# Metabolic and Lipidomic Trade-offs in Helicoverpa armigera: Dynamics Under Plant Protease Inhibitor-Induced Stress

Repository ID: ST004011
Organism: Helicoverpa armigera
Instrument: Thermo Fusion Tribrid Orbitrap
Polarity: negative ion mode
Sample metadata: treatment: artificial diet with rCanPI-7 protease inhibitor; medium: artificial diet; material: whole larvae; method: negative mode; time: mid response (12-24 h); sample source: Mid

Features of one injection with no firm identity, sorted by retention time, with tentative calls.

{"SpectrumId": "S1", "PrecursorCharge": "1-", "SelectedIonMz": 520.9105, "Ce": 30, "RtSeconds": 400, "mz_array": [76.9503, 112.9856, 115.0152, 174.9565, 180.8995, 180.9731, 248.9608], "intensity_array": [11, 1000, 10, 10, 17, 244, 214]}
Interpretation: Reads as inorganic or metal-containing ion.

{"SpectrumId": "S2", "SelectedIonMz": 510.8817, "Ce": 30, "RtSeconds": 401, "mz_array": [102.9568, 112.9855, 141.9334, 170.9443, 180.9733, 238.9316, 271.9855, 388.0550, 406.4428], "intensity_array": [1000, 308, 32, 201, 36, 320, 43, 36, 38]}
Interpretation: Reads as inorganic or metal-containing ion.

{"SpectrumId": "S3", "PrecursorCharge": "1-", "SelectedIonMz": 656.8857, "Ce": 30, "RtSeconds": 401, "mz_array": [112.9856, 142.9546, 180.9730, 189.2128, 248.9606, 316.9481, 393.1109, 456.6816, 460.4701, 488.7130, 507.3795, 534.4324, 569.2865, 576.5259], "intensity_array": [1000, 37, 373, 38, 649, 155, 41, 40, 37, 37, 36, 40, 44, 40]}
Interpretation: Reads as inorganic or metal-containing ion.

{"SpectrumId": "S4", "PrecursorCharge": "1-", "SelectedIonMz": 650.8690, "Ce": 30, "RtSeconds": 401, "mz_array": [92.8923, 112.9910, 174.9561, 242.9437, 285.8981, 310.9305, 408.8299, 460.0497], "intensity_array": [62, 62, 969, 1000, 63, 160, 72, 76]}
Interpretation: Reads as inorganic or metal-containing ion. A better scan would help confirm this.

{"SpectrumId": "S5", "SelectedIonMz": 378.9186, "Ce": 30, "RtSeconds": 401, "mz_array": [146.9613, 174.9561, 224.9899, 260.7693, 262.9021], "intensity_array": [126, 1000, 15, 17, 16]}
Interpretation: Reads as inorganic or metal-containing ion.

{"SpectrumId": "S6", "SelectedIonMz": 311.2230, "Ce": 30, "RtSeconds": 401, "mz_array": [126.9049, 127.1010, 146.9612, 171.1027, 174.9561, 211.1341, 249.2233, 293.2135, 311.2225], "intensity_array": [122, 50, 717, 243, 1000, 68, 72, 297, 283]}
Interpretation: Best ion formula, uncertain: C18H31O4-. Much of the strong signal is not assigned to this ion.

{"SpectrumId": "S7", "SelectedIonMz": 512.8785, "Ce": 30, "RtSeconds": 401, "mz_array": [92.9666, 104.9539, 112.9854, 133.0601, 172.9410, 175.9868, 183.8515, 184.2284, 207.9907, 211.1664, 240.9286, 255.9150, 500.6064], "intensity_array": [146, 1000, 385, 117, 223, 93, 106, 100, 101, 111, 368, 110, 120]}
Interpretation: Reads as inorganic or metal-containing ion.

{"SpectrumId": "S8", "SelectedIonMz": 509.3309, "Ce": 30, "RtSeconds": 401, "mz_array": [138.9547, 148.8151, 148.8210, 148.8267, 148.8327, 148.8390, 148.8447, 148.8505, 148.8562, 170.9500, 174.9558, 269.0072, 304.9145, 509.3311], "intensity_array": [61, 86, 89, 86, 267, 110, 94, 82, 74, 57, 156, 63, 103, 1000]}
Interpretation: Best ion formula, uncertain: C29H49O5S-. This ion alone may not settle the call.

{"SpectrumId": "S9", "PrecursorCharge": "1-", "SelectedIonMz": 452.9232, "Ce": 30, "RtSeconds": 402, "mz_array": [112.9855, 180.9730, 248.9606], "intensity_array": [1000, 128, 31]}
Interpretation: Likely salt cluster ion: C7H7O14Na6-.

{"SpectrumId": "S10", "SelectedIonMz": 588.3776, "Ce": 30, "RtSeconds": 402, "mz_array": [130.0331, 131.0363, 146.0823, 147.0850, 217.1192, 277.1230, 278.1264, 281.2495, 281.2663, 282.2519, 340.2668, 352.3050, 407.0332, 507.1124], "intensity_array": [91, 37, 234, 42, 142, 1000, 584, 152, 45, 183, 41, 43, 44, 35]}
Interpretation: Best ion formula, uncertain: C30H55N2O7S-. What was isolated is the M+1 isotope of that ion. The spectrum may be mixed.

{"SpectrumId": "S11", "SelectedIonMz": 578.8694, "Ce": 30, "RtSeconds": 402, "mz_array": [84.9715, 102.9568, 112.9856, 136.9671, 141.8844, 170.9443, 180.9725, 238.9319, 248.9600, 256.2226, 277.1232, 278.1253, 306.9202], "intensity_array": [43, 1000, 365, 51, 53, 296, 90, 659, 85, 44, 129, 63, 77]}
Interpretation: Reads as inorganic or metal-containing ion. The spectrum may be mixed.

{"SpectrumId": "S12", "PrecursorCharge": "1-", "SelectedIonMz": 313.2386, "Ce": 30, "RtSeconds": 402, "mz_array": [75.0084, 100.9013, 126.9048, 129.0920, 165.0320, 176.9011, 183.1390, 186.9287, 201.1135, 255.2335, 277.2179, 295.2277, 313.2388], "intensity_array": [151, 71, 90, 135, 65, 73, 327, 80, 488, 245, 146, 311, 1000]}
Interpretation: Likely the lipid FA 18:1;O2 (C18H34O4, [M-H]-).
Peaks:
  313.2388: precursor
  295.2277: C18H31O3-
  277.2179: C18H29O2-
  255.2335: C16H31O2-
  201.1135: C10H17O4-
  183.1390: C11H19O2-
  129.0920: C7H13O2-
  75.0084: C2H3O3-

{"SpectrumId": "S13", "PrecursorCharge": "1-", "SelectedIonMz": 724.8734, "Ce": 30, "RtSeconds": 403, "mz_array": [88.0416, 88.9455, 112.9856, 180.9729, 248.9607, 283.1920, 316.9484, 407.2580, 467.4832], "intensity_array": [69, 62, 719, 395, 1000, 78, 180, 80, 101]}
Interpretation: Likely salt cluster ion: C11H7O18F6Na8-.

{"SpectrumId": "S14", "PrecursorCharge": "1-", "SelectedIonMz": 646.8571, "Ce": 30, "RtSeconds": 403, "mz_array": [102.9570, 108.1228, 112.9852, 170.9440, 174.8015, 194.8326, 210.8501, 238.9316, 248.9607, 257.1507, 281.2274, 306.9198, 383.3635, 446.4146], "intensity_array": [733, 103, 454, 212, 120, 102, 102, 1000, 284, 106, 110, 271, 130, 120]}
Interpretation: Reads as inorganic or metal-containing ion.

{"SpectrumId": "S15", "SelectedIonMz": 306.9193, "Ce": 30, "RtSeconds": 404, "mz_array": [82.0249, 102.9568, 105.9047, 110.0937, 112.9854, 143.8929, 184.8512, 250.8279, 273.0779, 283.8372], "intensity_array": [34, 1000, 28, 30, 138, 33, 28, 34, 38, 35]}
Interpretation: Reads as inorganic or metal-containing ion.
